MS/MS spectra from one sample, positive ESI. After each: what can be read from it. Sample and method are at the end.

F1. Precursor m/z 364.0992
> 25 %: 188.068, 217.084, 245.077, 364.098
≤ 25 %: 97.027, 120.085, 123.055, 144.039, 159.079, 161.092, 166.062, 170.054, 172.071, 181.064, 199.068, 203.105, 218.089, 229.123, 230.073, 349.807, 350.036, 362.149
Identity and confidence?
C12H18N3O10+; most likely C12H17N3O10 as [M+H]+. No structure assigned. This scan alone may not settle the call. RT 85 s.
Peaks:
- 123.055 C6H7N2O+
- 144.039 C4H6N3O3+
- 159.079 C11H11O+
- 161.092 C6H13N2O3+
- 166.062 C7H8N3O2+
- 170.054 C6H8N3O3+
- 172.071 C6H10N3O3+
- 245.077 C9H13N2O6+
- 364.098 C12H18N3O10+ (precursor)
Candidates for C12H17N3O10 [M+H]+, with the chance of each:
- O=C(O)C1OC(OCCn2c([N+](=O)[O-])cnc2CO)C(O)C(O)C1O 0.19
- O=C(O)C1OC(OCc2ncc([N+](=O)[O-])n2CCO)C(O)C(O)C1O (in silico) 0.03
- not listed 0.78

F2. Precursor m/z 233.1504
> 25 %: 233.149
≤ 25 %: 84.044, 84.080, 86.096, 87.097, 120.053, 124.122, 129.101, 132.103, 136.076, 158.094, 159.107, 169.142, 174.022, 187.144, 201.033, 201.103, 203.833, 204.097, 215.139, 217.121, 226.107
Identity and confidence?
C10H21N2O4+; most likely C10H20N2O4 as [M+H]+. No structure assigned. RT 86 s.
Peaks:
- 84.044 C4H6NO+
- 84.080 C5H10N+
- 86.096 C5H12N+
- 129.101 C6H13N2O+
- 132.103 C6H14NO2+
- 136.076 C8H10NO+
- 187.144 C9H19N2O2+
- 215.139 C10H19N2O3+
- 233.149 C10H21N2O4+ (precursor)
Candidates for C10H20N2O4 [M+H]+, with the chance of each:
- 2-[(3-amino-2-hydroxybutanoyl)amino]-4-methylpentanoic acid, CC(C)CC(NC(=O)C(O)C(C)N)C(=O)O 0.14
- Threonylleucine, CC(C)CC(NC(=O)C(N)C(C)O)C(=O)O 0.05
- not listed 0.81

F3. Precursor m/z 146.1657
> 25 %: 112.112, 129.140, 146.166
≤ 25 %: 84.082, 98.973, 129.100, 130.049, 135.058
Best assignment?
[M+H]+ of C7H19N3; probably spermidine, NCCCCNCCCN or a near isomer. RT 86 s.

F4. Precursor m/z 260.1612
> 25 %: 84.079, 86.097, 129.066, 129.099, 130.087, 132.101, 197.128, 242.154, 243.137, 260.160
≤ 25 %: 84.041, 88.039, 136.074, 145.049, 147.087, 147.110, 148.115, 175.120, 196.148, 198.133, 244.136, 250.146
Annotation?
Composition C11H22N3O4+; not identified further. This scan alone may not settle the call. RT 86 s.

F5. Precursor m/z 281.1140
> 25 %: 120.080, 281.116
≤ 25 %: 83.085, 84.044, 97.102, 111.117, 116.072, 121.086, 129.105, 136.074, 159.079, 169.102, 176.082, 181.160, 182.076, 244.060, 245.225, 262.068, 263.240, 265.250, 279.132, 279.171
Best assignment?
Small ions: 116.072 C5H10NO2+, 97.102 C7H13+. Candidate ion formulas, none certain: C13H17N2O5+ 0.21. RT 86 s.

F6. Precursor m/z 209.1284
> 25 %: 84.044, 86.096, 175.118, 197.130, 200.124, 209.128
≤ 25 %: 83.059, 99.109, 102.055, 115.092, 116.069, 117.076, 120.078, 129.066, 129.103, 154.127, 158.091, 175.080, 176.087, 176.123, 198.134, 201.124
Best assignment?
Small ions: 102.055 C4H8NO2+, 86.096 C5H12N+. Often a marker: 86.096 (leucine or isoleucine immonium); isomers are possible. RT 87 s.

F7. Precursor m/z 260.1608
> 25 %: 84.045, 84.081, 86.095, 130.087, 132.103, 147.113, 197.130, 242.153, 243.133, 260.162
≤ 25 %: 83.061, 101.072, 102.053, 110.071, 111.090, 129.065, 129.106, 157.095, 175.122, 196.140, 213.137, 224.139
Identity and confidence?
C11H22N3O4+; most likely C11H21N3O4 as [M+H]+. No structure assigned. RT 87 s.
Peaks:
- 83.061 C4H7N2+
- 84.045 C4H6NO+
- 84.081 C5H10N+
- 86.095 C5H12N+
- 101.072 C4H9N2O+
- 102.053 C4H8NO2+
- 110.071 C5H8N3+
- 111.090 C6H11N2+
- 129.065 C5H9N2O2+
- 130.087 C6H12NO2+
- 132.103 C6H14NO2+
- 147.113 C6H15N2O2+
- 197.130 C10H17N2O2+
- 224.139 C11H18N3O2+
- 243.133 C11H19N2O4+

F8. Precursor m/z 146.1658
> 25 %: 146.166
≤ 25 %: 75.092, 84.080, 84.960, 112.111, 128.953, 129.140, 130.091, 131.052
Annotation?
C7H20N3+; most likely C7H19N3 as [M+H]+. No structure assigned. RT 87 s.

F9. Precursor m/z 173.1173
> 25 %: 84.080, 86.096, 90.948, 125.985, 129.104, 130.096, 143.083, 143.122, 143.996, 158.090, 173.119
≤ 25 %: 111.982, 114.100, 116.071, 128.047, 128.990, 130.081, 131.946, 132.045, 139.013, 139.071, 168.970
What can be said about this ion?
Small ions: 129.104 C6H13N2O+, 116.071 C5H10NO2+. RT 87 s.

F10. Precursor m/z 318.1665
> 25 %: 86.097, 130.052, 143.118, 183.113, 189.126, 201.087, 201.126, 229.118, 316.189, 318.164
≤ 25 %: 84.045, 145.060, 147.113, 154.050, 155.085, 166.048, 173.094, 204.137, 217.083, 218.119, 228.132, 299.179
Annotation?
C13H24N3O6+; most likely C13H23N3O6 as [M+H]+. No structure assigned. This scan alone may not settle the call. RT 87 s.
Peaks:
- 84.045 C4H6NO+
- 86.097 C5H12N+
- 143.118 C7H15N2O+
- 145.060 C5H9N2O3+
- 147.113 C6H15N2O2+
- 154.050 C7H8NO3+
- 155.085 C12H11+
- 183.113 C9H15N2O2+
- 201.087 C8H13N2O4+
- 217.083 C8H13N2O5+
- 228.132 C10H18N3O3+
- 229.118 C10H17N2O4+
- 318.164 C13H24N3O6+ (precursor)

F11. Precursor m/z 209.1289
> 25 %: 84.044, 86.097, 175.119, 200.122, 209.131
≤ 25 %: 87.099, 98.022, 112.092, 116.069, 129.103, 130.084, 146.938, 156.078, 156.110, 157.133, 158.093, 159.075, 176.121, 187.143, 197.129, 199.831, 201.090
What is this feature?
Small ions: 116.069 C5H10NO2+, 86.097 C5H12N+. Often a marker: 86.097 (leucine or isoleucine immonium); isomers are possible. RT 88 s.

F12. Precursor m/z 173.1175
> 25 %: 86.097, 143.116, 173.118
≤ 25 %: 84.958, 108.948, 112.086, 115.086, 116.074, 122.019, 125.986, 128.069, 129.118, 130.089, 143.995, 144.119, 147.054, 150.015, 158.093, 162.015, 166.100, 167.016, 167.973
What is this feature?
No confident match or formula. RT 88 s.

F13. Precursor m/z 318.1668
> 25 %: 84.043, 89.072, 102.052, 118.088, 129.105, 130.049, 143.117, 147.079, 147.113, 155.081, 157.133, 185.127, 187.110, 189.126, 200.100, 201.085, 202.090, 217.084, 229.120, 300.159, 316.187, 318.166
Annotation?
C13H24N3O6+; most likely C13H23N3O6 as [M+H]+. No structure assigned. This scan alone may not settle the call. RT 88 s.
Peaks:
- 84.043 C4H6NO+
- 89.072 C3H9N2O+
- 130.049 C5H8NO3+
- 143.117 C7H15N2O+
- 147.113 C6H15N2O2+
- 155.081 C7H11N2O2+
- 157.133 C8H17N2O+
- 185.127 C9H17N2O2+
- 201.085 C8H13N2O4+
- 318.166 C13H24N3O6+ (precursor)

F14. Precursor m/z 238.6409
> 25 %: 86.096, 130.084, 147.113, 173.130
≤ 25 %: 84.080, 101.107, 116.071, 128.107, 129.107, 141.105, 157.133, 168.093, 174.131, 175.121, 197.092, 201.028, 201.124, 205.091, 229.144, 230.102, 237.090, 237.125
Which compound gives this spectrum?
Unknown. RT 89 s.

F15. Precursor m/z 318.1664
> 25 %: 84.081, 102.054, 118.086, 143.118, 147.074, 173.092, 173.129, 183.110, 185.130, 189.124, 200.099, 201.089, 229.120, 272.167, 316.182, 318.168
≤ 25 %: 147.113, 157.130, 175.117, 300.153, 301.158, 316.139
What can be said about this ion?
Best ion formula, uncertain: C13H24N3O6+. RT 89 s.
Peaks:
- 84.081 C5H10N+
- 102.054 C4H8NO2+
- 118.086 C5H12NO2+
- 143.118 C7H15N2O+
- 147.113 C6H15N2O2+
- 173.092 C7H13N2O3+
- 173.129 C8H17N2O2+
- 189.124 C8H17N2O3+
- 201.089 C8H13N2O4+
- 300.153 C13H22N3O5+
- 318.168 C13H24N3O6+ (precursor)

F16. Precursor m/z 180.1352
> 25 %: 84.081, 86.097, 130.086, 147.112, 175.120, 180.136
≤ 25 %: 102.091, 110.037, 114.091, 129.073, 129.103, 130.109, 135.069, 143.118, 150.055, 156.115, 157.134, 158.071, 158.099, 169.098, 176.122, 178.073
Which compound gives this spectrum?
Small ions: 86.097 C5H12N+, 84.081 C5H10N+. Often a marker: 86.097 (leucine or isoleucine immonium), 84.081 (lysine or pipecolate immonium); isomers are possible. RT 90 s.

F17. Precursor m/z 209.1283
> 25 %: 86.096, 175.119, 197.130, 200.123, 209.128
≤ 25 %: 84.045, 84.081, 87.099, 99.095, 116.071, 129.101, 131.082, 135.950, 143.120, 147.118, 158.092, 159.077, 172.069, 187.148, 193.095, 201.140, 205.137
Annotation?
Best ion formula, uncertain: C11H17N2O2+. The call may need more than this one scan. Much of the strong signal is not assigned to this ion. RT 90 s.

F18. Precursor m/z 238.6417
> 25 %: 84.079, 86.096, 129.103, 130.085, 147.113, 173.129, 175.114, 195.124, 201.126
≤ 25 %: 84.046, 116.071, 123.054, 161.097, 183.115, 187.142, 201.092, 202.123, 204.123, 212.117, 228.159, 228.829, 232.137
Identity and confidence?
No confident match or formula. RT 90 s.

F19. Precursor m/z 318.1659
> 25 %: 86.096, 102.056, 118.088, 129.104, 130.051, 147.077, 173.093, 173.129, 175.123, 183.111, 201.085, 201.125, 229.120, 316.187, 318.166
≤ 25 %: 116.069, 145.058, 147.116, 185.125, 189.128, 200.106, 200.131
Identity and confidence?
C13H24N3O6+; most likely C13H23N3O6 as [M+H]+. No structure assigned. This scan alone may not settle the call. RT 90 s.
Peaks:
- 86.096 C5H12N+
- 102.056 C4H8NO2+
- 116.069 C5H10NO2+
- 130.051 C5H8NO3+
- 147.077 C5H11N2O3+
- 147.116 C11H15+
- 173.093 C7H13N2O3+
- 173.129 C8H17N2O2+
- 175.123 C11H15N2+
- 183.111 C9H15N2O2+
- 201.085 C8H13N2O4+
- 318.166 C13H24N3O6+ (precursor)

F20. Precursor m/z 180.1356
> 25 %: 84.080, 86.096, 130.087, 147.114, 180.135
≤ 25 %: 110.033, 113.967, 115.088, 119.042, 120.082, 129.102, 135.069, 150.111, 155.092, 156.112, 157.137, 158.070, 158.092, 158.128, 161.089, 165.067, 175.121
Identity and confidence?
Small ions: 86.096 C5H12N+, 84.080 C5H10N+. Often a marker: 86.096 (leucine or isoleucine immonium), 84.080 (lysine or pipecolate immonium); isomers are possible. RT 91 s.

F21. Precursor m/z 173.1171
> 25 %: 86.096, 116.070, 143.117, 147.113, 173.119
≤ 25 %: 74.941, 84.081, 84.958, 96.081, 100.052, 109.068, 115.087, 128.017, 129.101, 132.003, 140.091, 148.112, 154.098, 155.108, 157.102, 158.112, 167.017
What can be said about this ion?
Neutral losses: H2O to 155.108. Small ions: 116.070 C5H10NO2+, 115.087 C5H11N2O+, 96.081 C6H10N+. RT 91 s.

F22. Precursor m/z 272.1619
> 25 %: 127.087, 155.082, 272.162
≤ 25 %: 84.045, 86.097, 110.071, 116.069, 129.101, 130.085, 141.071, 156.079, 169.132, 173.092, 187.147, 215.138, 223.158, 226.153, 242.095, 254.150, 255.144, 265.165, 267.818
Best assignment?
C12H22N3O4+; most likely C12H21N3O4 as [M+H]+. No structure assigned. This scan alone may not settle the call. RT 92 s.
Peaks:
- 84.045 C4H6NO+
- 86.097 C5H12N+
- 110.071 C5H8N3+
- 116.069 C5H10NO2+
- 127.087 C6H11N2O+
- 129.101 C6H13N2O+
- 130.085 C6H12NO2+
- 141.071 C11H9+
- 155.082 C7H11N2O2+
- 156.079 C11H10N+
- 169.132 C9H17N2O+
- 173.092 C7H13N2O3+
- 215.138 C10H19N2O3+
- 226.153 C11H20N3O2+
- 254.150 C12H20N3O3+
- 272.162 C12H22N3O4+ (precursor)

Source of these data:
Source: Mus musculus
Instrument: maXis
Preparation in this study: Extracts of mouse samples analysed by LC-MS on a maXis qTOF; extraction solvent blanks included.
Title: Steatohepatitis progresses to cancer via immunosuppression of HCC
Tags: HCC, NAFLD, NASH
MassIVE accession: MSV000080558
